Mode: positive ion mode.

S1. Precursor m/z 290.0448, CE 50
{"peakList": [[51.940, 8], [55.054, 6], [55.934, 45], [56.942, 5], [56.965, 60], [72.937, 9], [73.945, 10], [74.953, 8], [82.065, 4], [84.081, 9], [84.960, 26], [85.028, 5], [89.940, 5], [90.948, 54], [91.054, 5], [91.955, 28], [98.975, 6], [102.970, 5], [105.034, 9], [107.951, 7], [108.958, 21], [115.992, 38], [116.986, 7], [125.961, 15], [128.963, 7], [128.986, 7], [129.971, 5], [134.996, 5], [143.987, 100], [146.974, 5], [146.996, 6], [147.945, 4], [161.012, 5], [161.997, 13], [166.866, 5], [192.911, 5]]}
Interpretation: Reads as inorganic or metal-containing ion.

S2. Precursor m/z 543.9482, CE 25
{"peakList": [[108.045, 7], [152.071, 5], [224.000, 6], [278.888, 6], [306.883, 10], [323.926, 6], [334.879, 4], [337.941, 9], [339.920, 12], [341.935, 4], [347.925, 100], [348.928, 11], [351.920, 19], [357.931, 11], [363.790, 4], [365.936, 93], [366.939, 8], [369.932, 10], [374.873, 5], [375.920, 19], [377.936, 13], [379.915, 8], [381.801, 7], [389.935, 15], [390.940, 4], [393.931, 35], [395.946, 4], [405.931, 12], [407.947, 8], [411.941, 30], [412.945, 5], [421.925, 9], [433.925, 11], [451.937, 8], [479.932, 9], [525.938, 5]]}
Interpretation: Reads as inorganic or metal-containing ion.

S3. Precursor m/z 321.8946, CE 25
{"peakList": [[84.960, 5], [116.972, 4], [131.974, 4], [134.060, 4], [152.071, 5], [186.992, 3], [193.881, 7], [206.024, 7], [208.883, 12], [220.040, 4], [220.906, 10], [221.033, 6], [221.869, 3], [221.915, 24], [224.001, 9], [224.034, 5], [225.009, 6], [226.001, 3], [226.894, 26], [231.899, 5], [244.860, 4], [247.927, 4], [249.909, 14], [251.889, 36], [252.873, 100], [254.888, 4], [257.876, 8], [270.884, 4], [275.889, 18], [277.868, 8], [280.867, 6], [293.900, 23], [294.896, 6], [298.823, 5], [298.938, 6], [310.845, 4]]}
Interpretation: Reads as inorganic or metal-containing ion.

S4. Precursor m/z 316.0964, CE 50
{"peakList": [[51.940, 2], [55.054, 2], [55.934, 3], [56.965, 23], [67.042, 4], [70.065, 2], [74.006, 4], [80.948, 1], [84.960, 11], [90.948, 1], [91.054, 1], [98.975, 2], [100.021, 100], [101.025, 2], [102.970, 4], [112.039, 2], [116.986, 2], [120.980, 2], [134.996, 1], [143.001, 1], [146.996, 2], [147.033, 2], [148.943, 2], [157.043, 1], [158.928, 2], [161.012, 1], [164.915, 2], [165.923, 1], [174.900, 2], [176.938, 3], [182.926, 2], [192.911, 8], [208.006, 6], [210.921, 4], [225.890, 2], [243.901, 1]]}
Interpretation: Ion formula probably C12H18N3O5S+.
Assigned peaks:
m/z 100.021 C4H6NS+
m/z 208.006 C9H6NO3S+

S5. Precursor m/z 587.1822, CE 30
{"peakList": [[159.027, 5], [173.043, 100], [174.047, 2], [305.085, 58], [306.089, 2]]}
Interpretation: Ion formula probably C22H28N8NaO10+.
Assigned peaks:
m/z 159.027 C5H4N4NaO+
m/z 173.043 C6H6N4NaO+
m/z 305.085 C11H14N4NaO5+

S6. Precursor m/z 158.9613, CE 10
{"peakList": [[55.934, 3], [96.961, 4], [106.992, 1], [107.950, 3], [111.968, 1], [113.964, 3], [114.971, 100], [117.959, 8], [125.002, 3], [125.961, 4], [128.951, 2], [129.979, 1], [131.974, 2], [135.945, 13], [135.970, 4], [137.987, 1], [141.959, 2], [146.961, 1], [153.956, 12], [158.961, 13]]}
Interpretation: Reads as inorganic or metal-containing ion.

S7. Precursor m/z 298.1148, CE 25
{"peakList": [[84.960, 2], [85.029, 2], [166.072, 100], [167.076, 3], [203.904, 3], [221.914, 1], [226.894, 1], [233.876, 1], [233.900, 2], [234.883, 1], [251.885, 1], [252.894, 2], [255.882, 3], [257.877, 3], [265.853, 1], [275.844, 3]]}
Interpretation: Ion formula probably C11H16N5O5+.
Assigned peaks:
m/z 166.072 C6H8N5O+

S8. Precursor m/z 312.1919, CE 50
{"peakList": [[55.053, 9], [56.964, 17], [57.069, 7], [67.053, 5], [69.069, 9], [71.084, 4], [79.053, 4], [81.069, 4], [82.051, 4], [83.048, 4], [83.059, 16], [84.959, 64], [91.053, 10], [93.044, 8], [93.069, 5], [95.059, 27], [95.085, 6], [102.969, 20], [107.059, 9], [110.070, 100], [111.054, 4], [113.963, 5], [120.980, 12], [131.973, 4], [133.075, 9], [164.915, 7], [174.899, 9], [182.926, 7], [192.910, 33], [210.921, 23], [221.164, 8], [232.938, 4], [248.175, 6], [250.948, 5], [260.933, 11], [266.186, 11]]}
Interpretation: C15H26N3O4+; most likely C15H25N3O4 as [M+H]+. No structure assigned. Much of the strong signal is not assigned to this ion.

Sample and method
Study organism: Homo sapiens
Data set: Recurrent unidentified spectra of human plasma (consensus spectra)
